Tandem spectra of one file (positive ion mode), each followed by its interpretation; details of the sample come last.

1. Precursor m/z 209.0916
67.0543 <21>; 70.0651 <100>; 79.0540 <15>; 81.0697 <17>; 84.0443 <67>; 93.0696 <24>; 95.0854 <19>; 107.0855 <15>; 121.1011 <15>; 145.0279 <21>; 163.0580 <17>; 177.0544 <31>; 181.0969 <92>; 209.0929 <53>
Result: Tentative composition C10H13N2O3+. Eluted at 0.2 min.
Peaks:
- 67.0543 C5H7+
- 70.0651 C4H8N+
- 79.0540 C6H7+
- 81.0697 C6H9+
- 84.0443 C4H6NO+
- 93.0696 C7H9+
- 95.0854 C7H11+
- 107.0855 C8H11+
- 121.1011 C9H13+ (CN2O3 lost)
- 145.0279 C9H5O2+ (CH8N2O lost)
- 181.0969 C9H13N2O2+ (CO lost)
- 209.0929 precursor
Possible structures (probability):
- Cyclo(Pro-Glu), O=C(O)CCC1NC(=O)C2CCCN2C1=O as [M+H-H2O]+, p=0.39
- 1,7-diazatricyclo[7.3.0.03,7]dodecane-2,6,8-trione, O=C1C2CCC(=O)N2C(=O)C2CCCN12 as [M+H]+, p=0.07
- PyroGlu-Pro, O=C1CCC(C(=O)N2CCCC2C(=O)O)N1 as [M+H-H2O]+, p=0.04
- something else, p=0.50

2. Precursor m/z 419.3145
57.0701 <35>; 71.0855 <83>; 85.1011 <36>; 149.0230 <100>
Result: Likely formula C26H42O4 ([M+H]+, ion C26H43O4+). Likely class: Benzene and substituted derivatives. Eluted at 0.1 min.
Peaks:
- 57.0701 C4H9+
- 71.0855 C5H11+
- 85.1011 C6H13+
- 149.0230 C8H5O3+
Possible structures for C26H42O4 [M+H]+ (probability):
- Diisononyl phthalate, CC(C)CCCCCCOC(=O)c1ccccc1C(=O)OCCCCCCC(C)C, p=0.30
- Bis(3,5,5-trimethylhexyl) phthalate, CC(CCOC(=O)c1ccccc1C(=O)OCCC(C)CC(C)(C)C)CC(C)(C)C, p=0.05
- bis(2,4-dimethylheptyl) benzene-1,2-dicarboxylate, CCCC(C)CC(C)COC(=O)c1ccccc1C(=O)OCC(C)CC(C)CCC, p=0.03
- something else, p=0.62

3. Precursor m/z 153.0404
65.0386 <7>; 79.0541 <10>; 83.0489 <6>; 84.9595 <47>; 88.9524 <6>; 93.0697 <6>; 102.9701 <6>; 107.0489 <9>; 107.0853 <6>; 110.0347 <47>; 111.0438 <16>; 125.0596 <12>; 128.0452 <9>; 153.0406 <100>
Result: Tentative composition C5H5N4O2+. A better scan would help confirm this. Eluted at 0.4 min.

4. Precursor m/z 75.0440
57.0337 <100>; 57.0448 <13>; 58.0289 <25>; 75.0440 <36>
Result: Likely formula C3H6O2 ([M+H]+, ion C3H7O2+). Eluted at 0.2 min.
Peaks:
- 57.0337 C3H5O+ (H2O lost)
- 75.0440 precursor
Possible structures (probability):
- propionate, CCC(=O)O as [M+H]+, p=0.21
- Reuterin, O=CCCO as [M+H]+, p=0.13
- Hydroxyacetone, CC(=O)CO as [M+H]+, p=0.11
- Glycerol, OCC(O)CO as [M+H-H2O]+, p=0.05
- something else, p=0.50

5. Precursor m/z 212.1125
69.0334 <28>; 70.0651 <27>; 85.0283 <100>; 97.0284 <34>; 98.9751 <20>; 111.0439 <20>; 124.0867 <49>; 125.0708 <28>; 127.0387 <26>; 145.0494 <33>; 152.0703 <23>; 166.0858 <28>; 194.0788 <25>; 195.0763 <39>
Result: Fragments with one fitting formula: 125.0708 C6H9N2O+, 124.0867 C6H10N3+. Eluted at 0.4 min.

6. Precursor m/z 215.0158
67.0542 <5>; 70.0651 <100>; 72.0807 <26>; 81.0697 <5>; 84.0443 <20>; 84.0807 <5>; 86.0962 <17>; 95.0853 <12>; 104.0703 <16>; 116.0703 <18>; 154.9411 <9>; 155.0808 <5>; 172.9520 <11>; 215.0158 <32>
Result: No annotation. Eluted at 0.4 min.

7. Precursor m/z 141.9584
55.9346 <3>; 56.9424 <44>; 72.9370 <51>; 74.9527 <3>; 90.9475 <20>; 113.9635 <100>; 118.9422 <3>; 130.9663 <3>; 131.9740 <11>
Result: Likely inorganic or metal-containing ion. Eluted at 0.2 min.

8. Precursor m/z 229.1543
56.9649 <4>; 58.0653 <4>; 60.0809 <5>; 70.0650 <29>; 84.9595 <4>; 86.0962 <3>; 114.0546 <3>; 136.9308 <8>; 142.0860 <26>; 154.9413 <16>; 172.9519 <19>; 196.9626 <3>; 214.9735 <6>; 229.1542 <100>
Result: Tentative composition C11H21N2O3+. Likely class: Carboxylic acids and derivatives. Eluted at 0.3 min.
Peaks:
- 58.0653 C3H8N+
- 60.0809 C3H10N+
- 70.0650 C4H8N+
- 86.0962 C5H12N+
- 114.0546 C5H8NO2+
- 142.0860 C7H12NO2+ (C4H9NO lost)
- 229.1542 precursor
Possible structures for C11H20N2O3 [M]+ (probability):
- Tmap, CC(C(=O)N1CCCC1C(=O)[O-])[N+](C)(C)C, p=0.24
- something else, p=0.76

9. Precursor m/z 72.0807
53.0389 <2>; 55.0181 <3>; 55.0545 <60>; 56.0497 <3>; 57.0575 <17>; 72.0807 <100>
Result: Ion formula C4H10N+; adduct and structure open. Eluted at 0.3 min.
Peaks:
- 55.0545 C4H7+ (NH3 lost)
- 56.0497 C3H6N+ (CH4 lost)
- 72.0807 precursor

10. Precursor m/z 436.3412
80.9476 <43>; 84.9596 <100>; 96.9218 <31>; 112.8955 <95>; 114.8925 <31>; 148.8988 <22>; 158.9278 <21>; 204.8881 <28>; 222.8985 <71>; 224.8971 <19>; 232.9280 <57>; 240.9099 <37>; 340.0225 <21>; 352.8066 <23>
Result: Tentative composition C26H46NO4+. Much of the strong signal is not assigned to this ion. Eluted at 0.2 min.

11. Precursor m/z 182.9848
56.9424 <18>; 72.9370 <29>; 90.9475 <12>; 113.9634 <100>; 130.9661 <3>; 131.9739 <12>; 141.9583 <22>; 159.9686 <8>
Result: Likely inorganic or metal-containing ion. Eluted at 0.2 min.

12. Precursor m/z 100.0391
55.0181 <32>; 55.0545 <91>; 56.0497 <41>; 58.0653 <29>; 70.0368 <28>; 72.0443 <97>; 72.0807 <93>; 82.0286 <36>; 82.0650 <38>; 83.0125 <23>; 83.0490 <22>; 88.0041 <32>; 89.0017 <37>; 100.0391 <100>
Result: Likely formula C4H5NO2 ([M+H]+, ion C4H6NO2+). Eluted at 0.2 min.

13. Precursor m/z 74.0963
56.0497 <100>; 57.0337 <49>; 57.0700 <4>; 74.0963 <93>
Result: Tentative composition C4H12N+. Eluted at 0.2 min.

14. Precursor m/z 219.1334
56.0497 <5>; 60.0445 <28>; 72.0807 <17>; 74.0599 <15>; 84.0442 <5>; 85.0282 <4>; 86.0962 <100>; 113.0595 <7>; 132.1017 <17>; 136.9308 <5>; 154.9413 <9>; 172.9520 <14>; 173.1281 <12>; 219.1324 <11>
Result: Likely formula C9H18N2O4 ([M+H]+, ion C9H19N2O4+). Eluted at 0.4 min.
Peaks:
- 56.0497 C3H6N+
- 60.0445 C2H6NO+
- 72.0807 C4H10N+
- 74.0599 C3H8NO+
- 84.0442 C4H6NO+
- 86.0962 C5H12N+
- 113.0595 C6H9O2+
- 132.1017 C6H14NO2+ (C3H5NO2 lost)
- 173.1281 C8H17N2O2+ (CH2O2 lost)
- 219.1324 precursor
Possible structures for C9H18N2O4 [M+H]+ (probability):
- Serylleucine, CC(C)CC(NC(=O)C(N)CO)C(=O)O, p=0.30
- Ser-Ile, CCC(C)C(NC(=O)C(N)CO)C(=O)O, p=0.13
- something else, p=0.57

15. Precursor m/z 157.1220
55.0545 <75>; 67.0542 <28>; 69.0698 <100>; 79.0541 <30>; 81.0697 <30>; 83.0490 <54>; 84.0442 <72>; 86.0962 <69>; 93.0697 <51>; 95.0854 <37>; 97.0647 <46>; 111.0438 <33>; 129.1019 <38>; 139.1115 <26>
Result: Mass differences fit H2O to 139.1115. Fragments with one fitting formula: 139.1115 C9H15O+, 129.1019 C6H13N2O+, 97.0647 C6H9O+, 95.0854 C7H11+, 86.0962 C5H12N+, 84.0442 C4H6NO+, 83.0490 C5H7O+, 81.0697 C6H9+, 69.0698 C5H9+, 67.0542 C5H7+, 55.0545 C4H7+. Often a marker: 86.0962 (leucine or isoleucine immonium), 84.0442 (glutamate or glutamine fragment); isomers are possible. Eluted at 0.2 min.

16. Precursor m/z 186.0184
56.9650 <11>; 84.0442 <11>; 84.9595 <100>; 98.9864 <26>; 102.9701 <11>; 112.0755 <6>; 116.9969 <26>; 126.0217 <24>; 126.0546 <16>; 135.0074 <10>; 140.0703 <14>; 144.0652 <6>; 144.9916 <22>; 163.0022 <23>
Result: Reads as calcium adduct ion (CaC4H8N3O3+). Eluted at 0.3 min.

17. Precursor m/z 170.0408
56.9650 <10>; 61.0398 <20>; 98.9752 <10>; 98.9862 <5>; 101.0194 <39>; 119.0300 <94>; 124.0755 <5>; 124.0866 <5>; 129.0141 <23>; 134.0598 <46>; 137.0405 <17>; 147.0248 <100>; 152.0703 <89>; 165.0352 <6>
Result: Unassigned. Eluted at 0.3 min.

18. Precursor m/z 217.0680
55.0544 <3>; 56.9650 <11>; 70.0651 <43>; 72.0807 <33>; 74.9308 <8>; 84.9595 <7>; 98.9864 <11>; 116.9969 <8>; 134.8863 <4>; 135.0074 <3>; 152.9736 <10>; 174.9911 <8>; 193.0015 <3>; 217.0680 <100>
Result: Fragments with one fitting formula: 70.0651 C4H8N+, 55.0544 C4H7+. Often a marker: 70.0651 (proline immonium); isomers are possible. Eluted at 0.3 min.

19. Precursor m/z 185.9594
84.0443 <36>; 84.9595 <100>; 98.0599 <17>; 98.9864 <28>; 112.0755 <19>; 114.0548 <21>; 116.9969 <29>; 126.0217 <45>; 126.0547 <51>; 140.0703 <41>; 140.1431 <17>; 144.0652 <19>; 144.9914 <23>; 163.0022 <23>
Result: Not annotated. Eluted at 0.4 min.

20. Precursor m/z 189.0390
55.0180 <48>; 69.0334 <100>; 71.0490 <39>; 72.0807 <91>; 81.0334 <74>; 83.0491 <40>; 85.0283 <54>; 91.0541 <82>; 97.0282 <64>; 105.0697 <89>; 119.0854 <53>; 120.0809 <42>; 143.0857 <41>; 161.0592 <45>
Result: Fragments with one fitting formula: 97.0282 C5H5O2+, 85.0283 C4H5O2+, 83.0491 C5H7O+, 81.0334 C5H5O+, 71.0490 C4H7O+, 69.0334 C4H5O+, 55.0180 C3H3O+. Eluted at 0.2 min.

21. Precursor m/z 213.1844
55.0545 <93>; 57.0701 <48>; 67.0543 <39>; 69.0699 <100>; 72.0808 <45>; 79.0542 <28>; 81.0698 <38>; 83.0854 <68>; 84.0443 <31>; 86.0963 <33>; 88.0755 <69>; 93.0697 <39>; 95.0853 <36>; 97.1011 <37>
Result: Fragments with one fitting formula: 97.1011 C7H13+, 95.0853 C7H11+, 83.0854 C6H11+, 81.0698 C6H9+, 69.0699 C5H9+, 67.0543 C5H7+, 57.0701 C4H9+, 55.0545 C4H7+. Eluted at 0.2 min.

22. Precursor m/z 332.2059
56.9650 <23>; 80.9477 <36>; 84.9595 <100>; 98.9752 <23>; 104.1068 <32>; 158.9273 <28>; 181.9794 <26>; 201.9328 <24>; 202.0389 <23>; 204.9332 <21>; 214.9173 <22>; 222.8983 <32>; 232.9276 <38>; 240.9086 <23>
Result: Fragments with one fitting formula: 104.1068 C5H14NO+. Often a marker: 104.1068 (choline); isomers are possible. Eluted at 0.2 min.

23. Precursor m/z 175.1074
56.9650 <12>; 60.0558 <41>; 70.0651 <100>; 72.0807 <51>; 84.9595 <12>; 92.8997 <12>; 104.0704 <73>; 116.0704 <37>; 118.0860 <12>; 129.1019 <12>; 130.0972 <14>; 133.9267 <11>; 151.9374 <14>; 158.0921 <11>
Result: Likely formula C7H14N2O3 ([M+H]+, ion C7H15N2O3+). Likely class: Carboxylic acids and derivatives. Eluted at 0.4 min.
Peaks:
- 70.0651 C4H8N+
- 72.0807 C4H10N+
- 104.0704 C4H10NO2+ (C3H5NO lost)
- 116.0704 C5H10NO2+ (C2H5NO lost)
- 118.0860 C5H12NO2+ (C2H3NO lost)
- 129.1019 C6H13N2O+ (CH2O2 lost)

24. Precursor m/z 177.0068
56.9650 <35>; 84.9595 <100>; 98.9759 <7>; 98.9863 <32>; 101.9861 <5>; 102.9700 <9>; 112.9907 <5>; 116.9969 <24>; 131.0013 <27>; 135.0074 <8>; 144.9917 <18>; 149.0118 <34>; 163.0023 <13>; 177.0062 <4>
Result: Reads as calcium adduct ion (CaC4H9O5+). Eluted at 0.3 min.

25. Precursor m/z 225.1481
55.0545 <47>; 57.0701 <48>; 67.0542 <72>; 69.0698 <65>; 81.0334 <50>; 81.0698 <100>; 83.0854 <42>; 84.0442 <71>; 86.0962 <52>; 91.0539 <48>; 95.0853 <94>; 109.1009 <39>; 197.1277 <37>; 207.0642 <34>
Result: Fragments with one fitting formula: 109.1009 C8H13+, 95.0853 C7H11+, 91.0539 C7H7+, 86.0962 C5H12N+, 83.0854 C6H11+, 81.0698 C6H9+, 81.0334 C5H5O+, 69.0698 C5H9+, 67.0542 C5H7+, 57.0701 C4H9+, 55.0545 C4H7+. Often a marker: 91.0539 (benzyl or tropylium), 86.0962 (leucine or isoleucine immonium); isomers are possible. Eluted at 0.2 min.

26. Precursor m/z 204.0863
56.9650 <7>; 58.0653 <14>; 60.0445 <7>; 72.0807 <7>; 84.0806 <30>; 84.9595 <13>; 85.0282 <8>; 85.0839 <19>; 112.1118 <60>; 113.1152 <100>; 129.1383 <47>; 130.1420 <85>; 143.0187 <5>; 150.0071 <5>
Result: Ion formula C8H14NO5+; adduct and structure open. A better scan would help confirm this. Much of the strong signal is not assigned to this ion. Eluted at 0.2 min.

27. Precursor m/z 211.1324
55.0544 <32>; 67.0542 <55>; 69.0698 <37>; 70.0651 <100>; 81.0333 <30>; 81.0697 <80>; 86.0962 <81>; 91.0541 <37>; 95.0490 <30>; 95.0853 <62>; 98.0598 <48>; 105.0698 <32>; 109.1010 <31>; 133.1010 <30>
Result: Fragments with one fitting formula: 133.1010 C10H13+, 109.1010 C8H13+, 105.0698 C8H9+, 95.0853 C7H11+, 95.0490 C6H7O+, 91.0541 C7H7+, 86.0962 C5H12N+, 81.0697 C6H9+, 81.0333 C5H5O+, 69.0698 C5H9+, 67.0542 C5H7+, 55.0544 C4H7+. Often a marker: 91.0541 (benzyl or tropylium), 86.0962 (leucine or isoleucine immonium); isomers are possible. Eluted at 0.1 min.

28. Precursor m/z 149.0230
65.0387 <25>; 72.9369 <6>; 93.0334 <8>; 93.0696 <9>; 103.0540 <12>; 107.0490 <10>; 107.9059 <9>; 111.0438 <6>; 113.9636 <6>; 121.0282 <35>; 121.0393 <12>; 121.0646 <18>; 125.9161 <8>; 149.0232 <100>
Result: Ion formula C8H5O3+; adduct and structure open. Eluted at 0.2 min.

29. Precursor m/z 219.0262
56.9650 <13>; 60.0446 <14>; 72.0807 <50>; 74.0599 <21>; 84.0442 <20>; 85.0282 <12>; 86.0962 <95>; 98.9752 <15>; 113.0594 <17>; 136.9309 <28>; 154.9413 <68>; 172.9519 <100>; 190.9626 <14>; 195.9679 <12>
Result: Fragments with one fitting formula: 85.0282 C4H5O2+, 84.0442 C4H6NO+, 74.0599 C3H8NO+, 60.0446 C2H6NO+. Often a marker: 84.0442 (glutamate or glutamine fragment); isomers are possible. Eluted at 0.3 min.

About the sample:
Organism or sample type: Mus musculus
Acquired on: Q Exactive
Study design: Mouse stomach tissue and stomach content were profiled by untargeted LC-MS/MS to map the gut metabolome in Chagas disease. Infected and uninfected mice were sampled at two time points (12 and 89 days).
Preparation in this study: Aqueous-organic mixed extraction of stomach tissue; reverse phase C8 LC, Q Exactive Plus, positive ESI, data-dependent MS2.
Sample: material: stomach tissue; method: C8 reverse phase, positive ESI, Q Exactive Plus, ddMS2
Title: Mice GIMap Stomach Positive
Accession: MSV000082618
